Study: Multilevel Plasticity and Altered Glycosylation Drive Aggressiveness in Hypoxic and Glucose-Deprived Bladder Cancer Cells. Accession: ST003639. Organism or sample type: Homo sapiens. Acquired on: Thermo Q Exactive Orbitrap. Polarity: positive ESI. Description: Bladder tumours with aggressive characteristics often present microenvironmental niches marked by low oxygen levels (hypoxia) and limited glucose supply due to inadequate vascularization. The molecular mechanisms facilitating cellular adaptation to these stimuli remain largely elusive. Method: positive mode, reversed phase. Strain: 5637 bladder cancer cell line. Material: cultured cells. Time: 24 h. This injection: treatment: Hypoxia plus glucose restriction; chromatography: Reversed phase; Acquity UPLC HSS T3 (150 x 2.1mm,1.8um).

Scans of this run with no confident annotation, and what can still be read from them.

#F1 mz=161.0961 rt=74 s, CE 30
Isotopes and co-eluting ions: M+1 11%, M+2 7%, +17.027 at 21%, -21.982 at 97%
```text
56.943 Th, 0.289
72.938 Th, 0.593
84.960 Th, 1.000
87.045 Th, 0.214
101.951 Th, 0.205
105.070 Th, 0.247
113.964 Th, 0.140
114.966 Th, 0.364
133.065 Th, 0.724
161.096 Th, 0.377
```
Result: Ion formula probably C11H13O+. This spectrum alone may not be enough to confirm it. Much of the strong signal is not assigned to this ion.

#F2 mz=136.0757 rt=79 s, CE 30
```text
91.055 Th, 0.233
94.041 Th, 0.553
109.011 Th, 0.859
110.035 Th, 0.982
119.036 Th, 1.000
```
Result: Ion formula probably C8H10NO+. Possibly formed in the source. The spectrum may be mixed.

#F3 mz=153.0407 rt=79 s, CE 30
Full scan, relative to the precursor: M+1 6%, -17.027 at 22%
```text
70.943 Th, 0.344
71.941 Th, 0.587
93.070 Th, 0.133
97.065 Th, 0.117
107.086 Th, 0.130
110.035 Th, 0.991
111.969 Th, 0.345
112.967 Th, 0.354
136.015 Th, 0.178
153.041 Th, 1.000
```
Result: Ion C5H5N4O2+, likely [M+H]+ of C5H4N4O2; structure open.
